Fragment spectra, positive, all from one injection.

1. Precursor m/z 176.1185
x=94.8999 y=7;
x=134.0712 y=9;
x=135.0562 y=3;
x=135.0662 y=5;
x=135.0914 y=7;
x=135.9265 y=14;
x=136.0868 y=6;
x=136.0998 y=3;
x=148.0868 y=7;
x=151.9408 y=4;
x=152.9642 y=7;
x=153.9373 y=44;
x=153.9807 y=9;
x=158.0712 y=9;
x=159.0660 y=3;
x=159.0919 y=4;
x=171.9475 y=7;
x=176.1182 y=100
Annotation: Ion formula C10H14N3+; adduct and structure open. This scan alone may not settle the call. RT 708 s.

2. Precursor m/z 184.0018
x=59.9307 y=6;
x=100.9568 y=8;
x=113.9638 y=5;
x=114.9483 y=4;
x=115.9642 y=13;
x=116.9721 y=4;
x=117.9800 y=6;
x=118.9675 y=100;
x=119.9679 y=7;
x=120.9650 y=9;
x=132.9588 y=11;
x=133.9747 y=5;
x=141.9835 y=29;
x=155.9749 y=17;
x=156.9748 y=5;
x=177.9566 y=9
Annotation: Reads as inorganic or metal-containing ion. RT 708 s.

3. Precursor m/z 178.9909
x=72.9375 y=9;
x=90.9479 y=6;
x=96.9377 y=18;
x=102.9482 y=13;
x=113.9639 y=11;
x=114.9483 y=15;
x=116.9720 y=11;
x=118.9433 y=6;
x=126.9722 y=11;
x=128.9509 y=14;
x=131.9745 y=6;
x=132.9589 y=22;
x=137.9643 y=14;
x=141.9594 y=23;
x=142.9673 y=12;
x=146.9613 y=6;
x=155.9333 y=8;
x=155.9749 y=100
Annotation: Reads as inorganic or metal-containing ion. RT 709 s.

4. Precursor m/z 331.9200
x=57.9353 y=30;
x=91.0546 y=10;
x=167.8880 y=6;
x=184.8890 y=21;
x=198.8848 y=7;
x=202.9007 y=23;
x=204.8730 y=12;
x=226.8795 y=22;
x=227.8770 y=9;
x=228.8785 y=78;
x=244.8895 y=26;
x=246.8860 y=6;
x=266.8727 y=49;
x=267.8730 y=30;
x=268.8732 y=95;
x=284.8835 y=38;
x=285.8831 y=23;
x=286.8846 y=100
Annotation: Reads as inorganic or metal-containing ion. RT 709 s.

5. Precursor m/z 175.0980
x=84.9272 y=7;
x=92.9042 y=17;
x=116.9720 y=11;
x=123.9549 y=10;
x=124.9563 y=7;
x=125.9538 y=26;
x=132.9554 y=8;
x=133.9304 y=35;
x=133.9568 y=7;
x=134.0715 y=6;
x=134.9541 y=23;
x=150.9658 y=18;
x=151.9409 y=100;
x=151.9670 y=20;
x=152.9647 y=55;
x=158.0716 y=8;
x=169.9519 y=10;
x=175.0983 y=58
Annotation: Ion formula probably C9H11N4+. The call may need more than this one scan. Some main peaks are unassigned, so the spectrum may be mixed. RT 709 s.

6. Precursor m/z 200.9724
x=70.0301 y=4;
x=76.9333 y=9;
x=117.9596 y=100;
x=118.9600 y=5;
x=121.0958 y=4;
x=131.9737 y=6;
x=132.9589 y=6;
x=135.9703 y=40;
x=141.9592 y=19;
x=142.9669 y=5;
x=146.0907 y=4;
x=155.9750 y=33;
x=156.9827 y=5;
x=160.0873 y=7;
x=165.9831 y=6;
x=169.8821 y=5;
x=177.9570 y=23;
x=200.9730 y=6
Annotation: Reads as inorganic or metal-containing ion. RT 710 s.

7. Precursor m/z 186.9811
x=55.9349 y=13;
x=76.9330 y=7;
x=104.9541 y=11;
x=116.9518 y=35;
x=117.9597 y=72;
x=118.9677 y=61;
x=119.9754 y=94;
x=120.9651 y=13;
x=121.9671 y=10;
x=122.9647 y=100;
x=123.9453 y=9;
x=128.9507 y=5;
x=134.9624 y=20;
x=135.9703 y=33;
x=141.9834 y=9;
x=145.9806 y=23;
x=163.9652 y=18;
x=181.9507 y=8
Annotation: Reads as inorganic or metal-containing ion. RT 710 s.

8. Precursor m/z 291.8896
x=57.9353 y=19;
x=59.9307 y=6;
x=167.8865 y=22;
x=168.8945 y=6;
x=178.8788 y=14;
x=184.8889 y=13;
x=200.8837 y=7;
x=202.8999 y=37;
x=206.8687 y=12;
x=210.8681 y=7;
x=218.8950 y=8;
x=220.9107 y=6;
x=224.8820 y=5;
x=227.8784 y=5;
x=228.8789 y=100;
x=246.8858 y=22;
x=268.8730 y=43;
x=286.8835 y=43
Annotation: Reads as inorganic or metal-containing ion. RT 710 s.

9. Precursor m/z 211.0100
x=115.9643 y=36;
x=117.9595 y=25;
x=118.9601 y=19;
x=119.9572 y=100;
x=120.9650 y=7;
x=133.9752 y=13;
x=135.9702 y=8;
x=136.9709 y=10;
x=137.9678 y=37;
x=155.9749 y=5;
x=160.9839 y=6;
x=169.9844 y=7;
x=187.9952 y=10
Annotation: Reads as inorganic or metal-containing ion. RT 711 s.

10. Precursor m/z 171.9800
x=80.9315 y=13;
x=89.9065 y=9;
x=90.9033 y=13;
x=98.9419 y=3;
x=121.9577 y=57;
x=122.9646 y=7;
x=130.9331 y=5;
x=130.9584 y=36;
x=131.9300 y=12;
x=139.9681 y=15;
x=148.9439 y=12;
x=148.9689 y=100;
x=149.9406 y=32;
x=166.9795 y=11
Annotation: Reads as inorganic or metal-containing ion. RT 711 s.

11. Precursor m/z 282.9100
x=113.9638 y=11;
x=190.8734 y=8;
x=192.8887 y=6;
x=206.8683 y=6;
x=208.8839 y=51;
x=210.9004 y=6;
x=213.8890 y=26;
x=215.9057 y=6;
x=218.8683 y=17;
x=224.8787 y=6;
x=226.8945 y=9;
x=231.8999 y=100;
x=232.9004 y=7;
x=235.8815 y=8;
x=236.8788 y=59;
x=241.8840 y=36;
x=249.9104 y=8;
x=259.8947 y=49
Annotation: Reads as inorganic or metal-containing ion. RT 711 s.

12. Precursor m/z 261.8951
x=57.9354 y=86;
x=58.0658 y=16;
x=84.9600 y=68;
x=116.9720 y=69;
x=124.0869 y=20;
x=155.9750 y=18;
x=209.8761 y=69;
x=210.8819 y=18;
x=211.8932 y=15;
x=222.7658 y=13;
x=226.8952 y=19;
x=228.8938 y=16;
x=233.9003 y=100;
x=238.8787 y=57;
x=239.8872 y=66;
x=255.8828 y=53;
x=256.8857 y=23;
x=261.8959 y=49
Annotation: Reads as inorganic or metal-containing ion. RT 711 s.

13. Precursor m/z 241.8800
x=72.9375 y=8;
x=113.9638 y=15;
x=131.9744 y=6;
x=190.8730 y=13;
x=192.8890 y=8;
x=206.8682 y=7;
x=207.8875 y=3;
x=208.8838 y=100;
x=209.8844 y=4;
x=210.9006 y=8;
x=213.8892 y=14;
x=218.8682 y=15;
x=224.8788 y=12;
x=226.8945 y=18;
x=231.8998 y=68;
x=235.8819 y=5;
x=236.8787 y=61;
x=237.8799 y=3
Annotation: Reads as inorganic or metal-containing ion. RT 712 s.

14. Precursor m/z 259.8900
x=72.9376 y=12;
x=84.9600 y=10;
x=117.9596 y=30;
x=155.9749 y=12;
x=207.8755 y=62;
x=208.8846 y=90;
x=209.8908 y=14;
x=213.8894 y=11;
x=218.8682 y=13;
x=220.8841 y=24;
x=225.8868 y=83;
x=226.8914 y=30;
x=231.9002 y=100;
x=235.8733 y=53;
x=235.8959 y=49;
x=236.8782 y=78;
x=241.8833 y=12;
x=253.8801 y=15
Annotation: Reads as inorganic or metal-containing ion. RT 712 s.

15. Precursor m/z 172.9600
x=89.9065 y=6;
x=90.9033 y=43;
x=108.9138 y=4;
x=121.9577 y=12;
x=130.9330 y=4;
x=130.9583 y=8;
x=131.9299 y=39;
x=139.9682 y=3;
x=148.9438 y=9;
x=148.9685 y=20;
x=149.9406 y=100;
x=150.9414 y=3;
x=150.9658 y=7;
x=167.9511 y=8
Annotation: Reads as inorganic or metal-containing ion. RT 712 s.

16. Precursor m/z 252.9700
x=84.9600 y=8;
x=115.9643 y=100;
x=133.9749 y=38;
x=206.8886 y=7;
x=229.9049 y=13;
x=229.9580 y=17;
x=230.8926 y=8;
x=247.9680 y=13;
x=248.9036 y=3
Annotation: Reads as inorganic or metal-containing ion. RT 712 s.

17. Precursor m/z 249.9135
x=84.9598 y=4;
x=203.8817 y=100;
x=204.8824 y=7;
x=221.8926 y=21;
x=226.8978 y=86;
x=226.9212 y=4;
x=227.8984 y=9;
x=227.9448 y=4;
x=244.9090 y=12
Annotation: Reads as inorganic or metal-containing ion. RT 713 s.

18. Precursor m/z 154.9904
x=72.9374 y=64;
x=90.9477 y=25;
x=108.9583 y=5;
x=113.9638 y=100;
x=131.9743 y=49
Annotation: Reads as inorganic or metal-containing ion. RT 713 s.

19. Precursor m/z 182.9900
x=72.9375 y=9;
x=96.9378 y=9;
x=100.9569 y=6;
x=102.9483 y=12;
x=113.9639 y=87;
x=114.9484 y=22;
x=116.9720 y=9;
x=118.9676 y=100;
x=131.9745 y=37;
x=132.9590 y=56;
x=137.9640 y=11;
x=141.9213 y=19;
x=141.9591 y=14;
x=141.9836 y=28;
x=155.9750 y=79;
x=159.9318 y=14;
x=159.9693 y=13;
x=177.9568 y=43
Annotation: Reads as inorganic or metal-containing ion. RT 713 s.

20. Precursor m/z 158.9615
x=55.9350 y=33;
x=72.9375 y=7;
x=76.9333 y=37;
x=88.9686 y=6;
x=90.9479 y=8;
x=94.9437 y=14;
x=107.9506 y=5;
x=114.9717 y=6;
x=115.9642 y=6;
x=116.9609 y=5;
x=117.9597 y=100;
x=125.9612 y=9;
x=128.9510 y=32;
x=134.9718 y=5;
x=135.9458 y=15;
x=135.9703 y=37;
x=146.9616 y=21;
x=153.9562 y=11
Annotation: Reads as inorganic or metal-containing ion. RT 714 s.

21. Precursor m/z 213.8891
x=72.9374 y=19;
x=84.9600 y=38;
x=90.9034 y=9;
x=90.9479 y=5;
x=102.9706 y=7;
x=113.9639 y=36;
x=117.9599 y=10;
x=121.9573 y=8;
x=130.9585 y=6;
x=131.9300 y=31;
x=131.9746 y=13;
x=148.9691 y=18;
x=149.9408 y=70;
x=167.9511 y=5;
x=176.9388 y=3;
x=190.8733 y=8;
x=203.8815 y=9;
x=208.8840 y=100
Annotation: Reads as inorganic or metal-containing ion. RT 714 s.

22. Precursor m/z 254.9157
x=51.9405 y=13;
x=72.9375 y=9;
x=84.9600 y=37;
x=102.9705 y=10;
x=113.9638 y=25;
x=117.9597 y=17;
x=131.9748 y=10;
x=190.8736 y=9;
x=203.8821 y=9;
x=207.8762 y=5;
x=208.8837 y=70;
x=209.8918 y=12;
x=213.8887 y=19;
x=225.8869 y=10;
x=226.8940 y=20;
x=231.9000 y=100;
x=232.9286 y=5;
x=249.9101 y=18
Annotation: Reads as inorganic or metal-containing ion. RT 714 s.

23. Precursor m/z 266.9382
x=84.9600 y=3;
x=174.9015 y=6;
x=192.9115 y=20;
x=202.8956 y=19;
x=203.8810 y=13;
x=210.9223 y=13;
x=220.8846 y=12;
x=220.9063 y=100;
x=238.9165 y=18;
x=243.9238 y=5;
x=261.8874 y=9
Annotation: Reads as inorganic or metal-containing ion. RT 714 s.

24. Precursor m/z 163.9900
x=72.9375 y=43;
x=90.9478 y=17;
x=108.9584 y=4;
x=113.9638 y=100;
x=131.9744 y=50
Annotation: Reads as inorganic or metal-containing ion. RT 714 s.

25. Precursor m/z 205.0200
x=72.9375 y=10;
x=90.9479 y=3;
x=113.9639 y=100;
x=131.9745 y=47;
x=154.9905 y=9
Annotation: Reads as inorganic or metal-containing ion. RT 714 s.

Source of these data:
Species: Mus musculus
Acquired on: Q Exactive
Run details: method: reverse phase C18, positive ESI, Q Exactive; material: colon; extract: methanol-water (1:1)
Title: ABX 3D Mouse Plates 1-16
Tags: 3DMouse
MassIVE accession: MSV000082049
